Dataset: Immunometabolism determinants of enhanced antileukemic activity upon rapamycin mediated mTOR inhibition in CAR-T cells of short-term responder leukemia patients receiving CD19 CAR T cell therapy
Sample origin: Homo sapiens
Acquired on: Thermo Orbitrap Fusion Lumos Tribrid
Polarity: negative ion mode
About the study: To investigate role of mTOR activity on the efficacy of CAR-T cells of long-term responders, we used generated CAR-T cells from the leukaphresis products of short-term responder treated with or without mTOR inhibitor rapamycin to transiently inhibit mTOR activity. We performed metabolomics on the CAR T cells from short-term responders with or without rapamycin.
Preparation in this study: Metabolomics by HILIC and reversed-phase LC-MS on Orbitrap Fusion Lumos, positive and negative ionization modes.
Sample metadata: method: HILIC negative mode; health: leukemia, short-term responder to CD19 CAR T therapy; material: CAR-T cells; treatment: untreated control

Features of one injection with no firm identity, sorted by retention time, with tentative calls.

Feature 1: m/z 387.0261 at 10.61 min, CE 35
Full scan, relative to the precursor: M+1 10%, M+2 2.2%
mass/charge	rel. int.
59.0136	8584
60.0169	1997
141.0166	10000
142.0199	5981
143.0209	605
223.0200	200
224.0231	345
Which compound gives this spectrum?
Likely salt cluster ion: C10H15O10Na4-. (p = 0.86)

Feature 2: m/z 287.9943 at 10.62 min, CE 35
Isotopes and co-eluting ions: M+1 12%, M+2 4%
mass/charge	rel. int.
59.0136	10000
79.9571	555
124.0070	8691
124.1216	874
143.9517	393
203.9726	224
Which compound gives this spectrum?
By mass alone: 59.0136 C2H3O2-. Ranked ion formulas (unconfirmed): C8H8N3O5P2- 0.55. Top candidate: [M-H]- of C8H9N3O5P2.

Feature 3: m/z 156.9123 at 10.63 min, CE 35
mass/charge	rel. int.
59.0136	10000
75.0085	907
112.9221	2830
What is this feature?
Mass differences fit CO2 to 112.9221.

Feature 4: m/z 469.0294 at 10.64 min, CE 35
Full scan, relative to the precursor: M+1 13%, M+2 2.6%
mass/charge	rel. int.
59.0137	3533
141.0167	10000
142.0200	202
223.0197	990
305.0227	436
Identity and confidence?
Likely salt cluster ion: C12H18O12Na5-. (p = 0.92)

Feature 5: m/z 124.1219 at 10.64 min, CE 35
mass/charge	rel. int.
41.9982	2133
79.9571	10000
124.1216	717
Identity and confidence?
Likely inorganic or metal-containing ion. This scan alone may not settle the call. (p = 0.78) The spectrum may be mixed.

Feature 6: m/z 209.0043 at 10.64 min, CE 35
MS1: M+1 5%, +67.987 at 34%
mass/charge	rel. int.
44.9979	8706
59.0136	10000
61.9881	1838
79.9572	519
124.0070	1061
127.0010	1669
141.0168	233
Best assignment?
Likely salt cluster ion: C5H7O6Na2-. (p = 0.97)

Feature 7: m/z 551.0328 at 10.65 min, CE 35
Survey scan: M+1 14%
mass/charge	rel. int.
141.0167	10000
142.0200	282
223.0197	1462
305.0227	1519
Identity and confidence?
Likely salt cluster ion: C14H21O14Na6-. (p = 0.94)

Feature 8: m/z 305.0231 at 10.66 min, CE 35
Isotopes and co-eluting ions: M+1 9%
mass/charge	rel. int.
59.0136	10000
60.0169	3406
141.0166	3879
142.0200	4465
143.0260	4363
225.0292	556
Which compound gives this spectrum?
Likely salt cluster ion: C8H12O8Na3-. (p = 0.96)

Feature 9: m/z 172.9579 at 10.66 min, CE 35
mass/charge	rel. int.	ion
41.0030	380
41.9982	1414
43.0186	942	C2H3O- loss of H2O4S2
44.0139	856
44.9979	461	CHO2- loss of CH4O3S2
59.0137	554	C2H3O2- loss of H2O3S2
61.9881	945
63.9085	209
68.9956	405
68.9976	222
70.0296	2283
71.0137	1725
71.0249	844
73.0294	494
76.9698	3933	CHO2S- loss of CH4O3S
82.0128	237
82.0296	947
94.9804	883	CH3O3S- loss of CH2O2S
95.9429	211
110.0246	233
128.0356	365
154.9473	10000	C2H3O4S2- loss of H2O
172.9579	754	C2H5O5S2- precursor
Annotation?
Ion formula probably C2H5O5S2-. (p = 0.75)

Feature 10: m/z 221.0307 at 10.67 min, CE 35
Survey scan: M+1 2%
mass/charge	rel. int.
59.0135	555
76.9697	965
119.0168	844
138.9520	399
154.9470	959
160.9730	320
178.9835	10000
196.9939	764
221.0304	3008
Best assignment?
Likely inorganic or metal-containing ion. (p = 0.80)

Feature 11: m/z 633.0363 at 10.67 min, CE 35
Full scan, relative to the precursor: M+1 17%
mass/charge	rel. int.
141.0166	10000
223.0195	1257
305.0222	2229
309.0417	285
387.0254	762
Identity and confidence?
Likely salt cluster ion: C16H24O16Na7-. (p = 0.75)

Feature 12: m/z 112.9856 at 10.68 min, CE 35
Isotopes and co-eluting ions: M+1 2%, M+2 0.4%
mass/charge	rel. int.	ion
40.0189	310
68.9955	10000	CF3- loss of CO2
Identity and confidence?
[M-H]- of C2HF3O2; a weak lead is Trifluoroacetic acid, O=C(O)C(F)(F)F or something close to it. (p = 0.52).
Possible structures for C2HF3O2 [M-H]- (probability): Trifluoroacetic acid, O=C(O)C(F)(F)F: 0.49; other: 0.51

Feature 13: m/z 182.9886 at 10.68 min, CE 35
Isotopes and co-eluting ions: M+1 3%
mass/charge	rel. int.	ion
68.9955	10000	CF3- loss of C2HF3O2
112.9853	3506	C2F3O2- loss of CHF3
Identity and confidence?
Composition C3HF6O2-; not identified further. This scan alone may not settle the call. (p = 0.93)

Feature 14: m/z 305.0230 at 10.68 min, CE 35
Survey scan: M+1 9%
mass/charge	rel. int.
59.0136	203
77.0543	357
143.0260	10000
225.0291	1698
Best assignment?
Likely salt cluster ion: C8H12O8Na3-. This scan alone may not settle the call. (p = 0.94)

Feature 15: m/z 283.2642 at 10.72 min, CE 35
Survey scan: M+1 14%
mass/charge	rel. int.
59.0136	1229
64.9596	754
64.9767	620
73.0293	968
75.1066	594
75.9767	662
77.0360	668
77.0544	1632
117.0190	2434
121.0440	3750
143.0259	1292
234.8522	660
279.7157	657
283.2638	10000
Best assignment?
Composition C18H35O2-; not identified further. This scan alone may not settle the call.

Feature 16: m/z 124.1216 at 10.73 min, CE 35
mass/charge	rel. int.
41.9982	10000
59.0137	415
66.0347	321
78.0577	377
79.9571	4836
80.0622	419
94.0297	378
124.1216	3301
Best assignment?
Likely inorganic or metal-containing ion. This scan alone may not settle the call. (p = 0.74) The spectrum may be mixed.
